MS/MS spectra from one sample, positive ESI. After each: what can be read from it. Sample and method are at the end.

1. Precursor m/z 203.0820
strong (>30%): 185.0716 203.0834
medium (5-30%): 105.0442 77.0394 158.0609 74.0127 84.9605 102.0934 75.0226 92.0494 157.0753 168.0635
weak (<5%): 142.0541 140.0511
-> Likely Vasicinone, O=c1c2ccccc2nc2n1CCC2O or a close isomer (C11H10N2O2, [M+H]+). Eluted at 13.2 min.
Peaks:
- m/z 77.0394 C6H5+
- m/z 92.0494 C6H6N+
- m/z 105.0442 C6H5N2+ loss of C5H6O2
- m/z 158.0609 C10H8NO+ loss of CH3NO
- m/z 185.0716 C11H9N2O+ loss of H2O
- m/z 203.0834 precursor
Possible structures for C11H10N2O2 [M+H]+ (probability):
- Vasicinone, O=c1c2ccccc2nc2n1CCC2O, p=38%
- not listed, p=62%

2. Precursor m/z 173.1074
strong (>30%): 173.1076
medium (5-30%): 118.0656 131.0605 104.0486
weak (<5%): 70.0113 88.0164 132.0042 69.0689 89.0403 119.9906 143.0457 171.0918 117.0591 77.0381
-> Composition C11H13N2+; not identified further. Eluted at 13.3 min.

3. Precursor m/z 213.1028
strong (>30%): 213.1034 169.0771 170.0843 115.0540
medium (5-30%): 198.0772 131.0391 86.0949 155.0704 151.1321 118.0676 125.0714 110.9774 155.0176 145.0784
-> Tentatively Harmine, COc1ccc2c(c1)[nH]c1c(C)nccc12 or a related isomer (C13H12N2O, [M+H]+). Eluted at 13.4 min.
Peaks:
- m/z 115.0540 C9H7+ loss of C4H6N2O
- m/z 125.0714 C6H9N2O+ loss of C7H4
- m/z 169.0771 C11H9N2+ loss of C2H4O
- m/z 170.0843 C11H10N2+•
- m/z 213.1034 precursor
Possible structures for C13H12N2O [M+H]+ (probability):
- Harmine, COc1ccc2c(c1)[nH]c1c(C)nccc12, p=43%
- 6-Methoxyharman, COc1ccc2[nH]c3c(C)nccc3c2c1, p=9%
- not listed, p=48%

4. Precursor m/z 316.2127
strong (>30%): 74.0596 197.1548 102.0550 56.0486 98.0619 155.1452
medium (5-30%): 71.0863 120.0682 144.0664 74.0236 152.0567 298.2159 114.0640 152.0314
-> Best ion formula, uncertain: C16H30NO5+. Another ion of the same compound would help confirm this. Eluted at 13.1 min.
Peaks:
- m/z 56.0486 C3H6N+
- m/z 71.0863 C5H11+
- m/z 74.0236 C2H4NO2+
- m/z 74.0596 C3H8NO+
- m/z 102.0550 C4H8NO2+
- m/z 144.0664 C6H10NO3+
- m/z 197.1548 C12H21O2+

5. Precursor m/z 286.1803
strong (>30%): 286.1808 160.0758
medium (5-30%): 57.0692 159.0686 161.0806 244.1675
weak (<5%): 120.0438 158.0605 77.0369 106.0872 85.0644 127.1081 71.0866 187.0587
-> C18H24NO2+; most likely C18H23NO2 as [M+H]+. No structure assigned. Eluted at 13.2 min.
Peaks:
- m/z 57.0692 C4H9+
- m/z 120.0438 C7H6NO+
- m/z 158.0605 C10H8NO+
- m/z 159.0686 C10H9NO+•
- m/z 160.0758 C10H10NO+
- m/z 286.1808 precursor

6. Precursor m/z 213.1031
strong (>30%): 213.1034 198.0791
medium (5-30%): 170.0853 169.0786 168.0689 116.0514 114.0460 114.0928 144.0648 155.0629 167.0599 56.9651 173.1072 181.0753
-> C13H13N2O+; most likely C13H12N2O as [M+H]+. No structure assigned. Eluted at 13.1 min.

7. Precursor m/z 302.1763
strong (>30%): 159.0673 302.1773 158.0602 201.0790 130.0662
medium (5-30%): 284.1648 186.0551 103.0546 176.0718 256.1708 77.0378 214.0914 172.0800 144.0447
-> Best ion formula, uncertain: C18H24NO3+. Eluted at 13.4 min.
Peaks:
- m/z 77.0378 C6H5+
- m/z 103.0546 C8H7+
- m/z 130.0662 C9H8N+
- m/z 144.0447 C9H6NO+
- m/z 158.0602 C10H8NO+
- m/z 159.0673 C10H9NO+•
- m/z 176.0718 C10H10NO2+
- m/z 186.0551 C11H8NO2+
- m/z 201.0790 C12H11NO2+•
- m/z 256.1708 C17H22NO+ loss of CH2O2
- m/z 284.1648 C18H22NO2+ loss of H2O
- m/z 302.1773 precursor

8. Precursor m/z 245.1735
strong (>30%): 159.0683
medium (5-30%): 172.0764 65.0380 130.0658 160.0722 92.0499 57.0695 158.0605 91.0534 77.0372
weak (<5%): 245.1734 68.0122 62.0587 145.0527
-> Best ion formula, uncertain: C16H22NO+. What was isolated is the M+1 isotope of that ion. Eluted at 13.4 min.

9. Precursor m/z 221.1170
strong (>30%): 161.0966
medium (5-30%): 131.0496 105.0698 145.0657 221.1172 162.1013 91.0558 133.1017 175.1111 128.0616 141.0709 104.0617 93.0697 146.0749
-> C13H17O3+; most likely C13H16O3 as [M+H]+. No structure assigned. Eluted at 13.2 min.
Peaks:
- m/z 93.0697 C7H9+
- m/z 105.0698 C8H9+
- m/z 131.0496 C9H7O+ loss of C4H10O2
- m/z 133.1017 C10H13+ loss of C3H4O3
- m/z 141.0709 C11H9+ loss of C2H8O3
- m/z 145.0657 C10H9O+ loss of C3H8O2
- m/z 161.0966 C11H13O+ loss of C2H4O2
- m/z 175.1111 C12H15O+ loss of CH2O2
- m/z 221.1172 precursor

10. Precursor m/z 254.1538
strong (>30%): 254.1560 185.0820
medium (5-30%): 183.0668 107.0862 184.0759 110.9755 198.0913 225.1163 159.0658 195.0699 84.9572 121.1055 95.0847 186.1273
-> Neutral losses: C4H8 to 198.0913. Low-mass fragments fit 107.0862 C8H11+. No formula scored well. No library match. Eluted at 13.1 min.

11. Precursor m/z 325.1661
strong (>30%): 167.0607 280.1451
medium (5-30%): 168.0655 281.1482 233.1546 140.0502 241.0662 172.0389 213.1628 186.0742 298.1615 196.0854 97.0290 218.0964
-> C18H21N4O2+; most likely C18H20N4O2 as [M+H]+. No structure assigned. Eluted at 13.5 min.
Peaks:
- m/z 97.0290 C5H5O2+
- m/z 140.0502 C10H6N+
- m/z 167.0607 C11H7N2+
- m/z 172.0389 C10H6NO2+
- m/z 218.0964 C16H12N+
- m/z 280.1451 C17H18N3O+ loss of CH3NO

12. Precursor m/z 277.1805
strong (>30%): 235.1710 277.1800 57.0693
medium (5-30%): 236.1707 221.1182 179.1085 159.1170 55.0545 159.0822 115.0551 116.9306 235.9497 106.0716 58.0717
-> Composition C17H25O3+; not identified further. A better scan would help confirm this. Eluted at 13.2 min.

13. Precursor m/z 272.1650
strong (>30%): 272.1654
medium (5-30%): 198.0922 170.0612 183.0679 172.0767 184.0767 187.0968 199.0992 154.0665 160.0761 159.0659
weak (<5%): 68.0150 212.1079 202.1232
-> No formula scored well. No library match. Eluted at 13.4 min.

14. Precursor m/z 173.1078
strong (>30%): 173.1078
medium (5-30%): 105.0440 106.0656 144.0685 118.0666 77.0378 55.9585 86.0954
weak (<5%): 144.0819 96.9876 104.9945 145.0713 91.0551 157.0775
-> Best ion formula, uncertain: C11H13N2+. Eluted at 13.3 min.

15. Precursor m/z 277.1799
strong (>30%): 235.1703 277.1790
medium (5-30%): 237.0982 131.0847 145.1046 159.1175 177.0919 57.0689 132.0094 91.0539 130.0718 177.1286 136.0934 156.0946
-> Best ion formula, uncertain: C17H25O3+. Eluted at 13.2 min.

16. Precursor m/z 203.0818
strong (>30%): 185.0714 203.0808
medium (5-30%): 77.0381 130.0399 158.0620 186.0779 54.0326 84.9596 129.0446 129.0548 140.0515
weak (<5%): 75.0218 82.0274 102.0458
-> Tentatively Vasicinone, O=c1c2ccccc2nc2n1CCC2O (C11H10N2O2, [M+H]+). A better scan would help confirm this. Eluted at 13.4 min.
Peaks:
- m/z 77.0381 C6H5+
- m/z 129.0446 C8H5N2+ loss of C3H6O2
- m/z 185.0714 C11H9N2O+ loss of H2O
- m/z 203.0808 precursor
Possible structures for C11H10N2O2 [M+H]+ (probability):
- Vasicinone, O=c1c2ccccc2nc2n1CCC2O, p=54%
- not listed, p=46%

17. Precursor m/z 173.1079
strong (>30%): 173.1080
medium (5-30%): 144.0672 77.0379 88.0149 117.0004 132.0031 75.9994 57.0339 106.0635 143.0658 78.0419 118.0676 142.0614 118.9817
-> Composition C11H13N2+; not identified further. A better scan would help confirm this. Eluted at 13.3 min.

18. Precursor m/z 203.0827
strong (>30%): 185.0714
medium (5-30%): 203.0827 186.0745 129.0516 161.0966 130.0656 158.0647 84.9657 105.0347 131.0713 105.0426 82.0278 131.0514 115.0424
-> Neutral losses: H2O to 185.0714. Low-mass fragments fit 130.0656 C9H8N+. No formula scored well. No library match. Eluted at 13.4 min.

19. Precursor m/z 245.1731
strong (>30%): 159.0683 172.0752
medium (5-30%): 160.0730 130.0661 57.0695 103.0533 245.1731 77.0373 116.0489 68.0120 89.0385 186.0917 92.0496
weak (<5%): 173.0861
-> C16H22NO+; most likely C16H21NO as [M+H]+. No structure assigned. What was isolated is the M+1 isotope of that ion. Eluted at 13.4 min.

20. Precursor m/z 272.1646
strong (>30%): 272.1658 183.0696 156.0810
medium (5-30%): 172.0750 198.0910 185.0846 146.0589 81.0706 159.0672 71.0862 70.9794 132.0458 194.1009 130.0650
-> C17H22NO2+; most likely C17H21NO2 as [M+H]+. No structure assigned. Eluted at 13.4 min.

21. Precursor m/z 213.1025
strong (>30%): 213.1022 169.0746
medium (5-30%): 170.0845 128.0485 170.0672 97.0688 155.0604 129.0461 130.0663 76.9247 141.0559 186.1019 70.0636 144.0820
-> C13H13N2O+; most likely C13H12N2O as [M+H]+. No structure assigned. Eluted at 13.4 min.

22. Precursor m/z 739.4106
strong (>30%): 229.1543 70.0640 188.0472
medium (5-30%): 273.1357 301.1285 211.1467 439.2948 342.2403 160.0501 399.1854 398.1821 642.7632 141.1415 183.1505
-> Best ion formula, uncertain: C37H55N8O8+. A better scan would help confirm this. Eluted at 13.5 min.
Peaks:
- m/z 160.0501 C8H6N3O+
- m/z 183.1505 C10H19N2O+
- m/z 188.0472 C11H8O3+•
- m/z 229.1543 C11H21N2O3+
- m/z 273.1357 C14H17N4O2+
- m/z 301.1285 C14H21O7+
- m/z 399.1854 C29H23N2+

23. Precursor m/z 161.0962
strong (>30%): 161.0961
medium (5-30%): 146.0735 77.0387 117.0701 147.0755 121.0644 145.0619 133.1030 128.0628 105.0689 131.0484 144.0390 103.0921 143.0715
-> Composition C11H13O+; not identified further. Eluted at 13.2 min.

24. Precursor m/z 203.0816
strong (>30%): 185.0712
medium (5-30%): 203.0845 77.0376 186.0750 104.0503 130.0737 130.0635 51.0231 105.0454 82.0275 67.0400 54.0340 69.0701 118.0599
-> Tentatively Vasicinone, O=c1c2ccccc2nc2n1CCC2O (C11H10N2O2, [M+H]+). Class: Diazanaphthalenes. Eluted at 13.4 min.
Peaks:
- m/z 51.0231 C4H3+
- m/z 54.0340 C3H4N+
- m/z 104.0503 C7H6N+ loss of C4H5NO2
- m/z 105.0454 C6H5N2+ loss of C5H6O2
- m/z 185.0712 C11H9N2O+ loss of H2O
Possible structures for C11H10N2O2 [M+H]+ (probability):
- Vasicinone, O=c1c2ccccc2nc2n1CCC2O, p=63%
- not listed, p=37%

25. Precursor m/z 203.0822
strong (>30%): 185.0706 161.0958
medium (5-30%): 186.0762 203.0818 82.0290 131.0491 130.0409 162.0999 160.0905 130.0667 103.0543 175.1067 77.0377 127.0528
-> Tentatively Vasicinone, O=c1c2ccccc2nc2n1CCC2O (C11H10N2O2, [M+H]+). Class: Diazanaphthalenes. Eluted at 13.3 min.
Peaks:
- m/z 82.0290 C4H4NO+
- m/z 103.0543 C8H7+
- m/z 130.0409 C9H6O+•
- m/z 131.0491 C9H7O+ loss of C2H4N2O
- m/z 185.0706 C11H9N2O+ loss of H2O
- m/z 203.0818 precursor
Possible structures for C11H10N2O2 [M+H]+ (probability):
- Vasicinone, O=c1c2ccccc2nc2n1CCC2O, p=61%
- not listed, p=39%

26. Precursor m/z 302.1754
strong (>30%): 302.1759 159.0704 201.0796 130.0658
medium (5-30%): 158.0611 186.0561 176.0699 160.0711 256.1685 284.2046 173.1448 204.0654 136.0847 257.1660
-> C18H24NO3+; most likely C18H23NO3 as [M+H]+. No structure assigned. Eluted at 13.4 min.
Peaks:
- m/z 130.0658 C9H8N+
- m/z 158.0611 C10H8NO+
- m/z 186.0561 C11H8NO2+
- m/z 201.0796 C12H11NO2+•
- m/z 204.0654 C11H10NO3+ loss of C7H14
- m/z 302.1759 precursor

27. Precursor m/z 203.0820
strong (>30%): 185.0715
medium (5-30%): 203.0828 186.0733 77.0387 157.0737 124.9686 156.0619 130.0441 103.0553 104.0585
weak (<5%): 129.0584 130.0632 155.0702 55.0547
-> Likely Vasicinone, O=c1c2ccccc2nc2n1CCC2O (C11H10N2O2, [M+H]+). Class: Diazanaphthalenes. A better scan would help confirm this. Eluted at 13.2 min.
Peaks:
- m/z 77.0387 C6H5+ phenyl
- m/z 103.0553 C8H7+
- m/z 185.0715 C11H9N2O+ loss of H2O
- m/z 203.0828 precursor
Possible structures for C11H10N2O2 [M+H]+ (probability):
- Vasicinone, O=c1c2ccccc2nc2n1CCC2O, p=81%
- not listed, p=19%

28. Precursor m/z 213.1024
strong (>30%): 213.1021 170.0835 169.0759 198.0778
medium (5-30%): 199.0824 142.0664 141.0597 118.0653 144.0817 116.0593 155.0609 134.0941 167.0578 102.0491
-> C13H13N2O+; most likely C13H12N2O as [M+H]+. No structure assigned. A better scan would help confirm this. Eluted at 13.4 min.
Peaks:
- m/z 118.0653 C8H8N+ loss of C5H5NO
- m/z 144.0817 C10H10N+ loss of C3H3NO
- m/z 155.0609 C10H7N2+ loss of C3H6O
- m/z 169.0759 C11H9N2+ loss of C2H4O
- m/z 170.0835 C11H10N2+•
- m/z 213.1021 precursor
Possible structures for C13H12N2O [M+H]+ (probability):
- Harmine, COc1ccc2c(c1)[nH]c1c(C)nccc12, p=39%
- 6-Methoxyharman, COc1ccc2[nH]c3c(C)nccc3c2c1, p=9%
- not listed, p=52%

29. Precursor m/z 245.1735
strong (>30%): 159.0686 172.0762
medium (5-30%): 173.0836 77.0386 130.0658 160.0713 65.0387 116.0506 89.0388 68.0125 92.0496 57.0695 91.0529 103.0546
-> Best ion formula, uncertain: C16H22NO+. What was isolated is the M+1 isotope of that ion. Eluted at 13.4 min.

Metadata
Organism: Pseudomonas aeruginosa
Acquired on: timsTOF Pro
Preparation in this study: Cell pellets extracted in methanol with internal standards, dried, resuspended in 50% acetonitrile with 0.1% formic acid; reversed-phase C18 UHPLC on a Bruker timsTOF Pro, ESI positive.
Strain: isolate MHH16563
Medium: LB medium
Method: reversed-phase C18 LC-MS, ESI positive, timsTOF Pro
Extract: methanol
Time: grown to OD600 about 2
Material: bacterial cell pellet
Data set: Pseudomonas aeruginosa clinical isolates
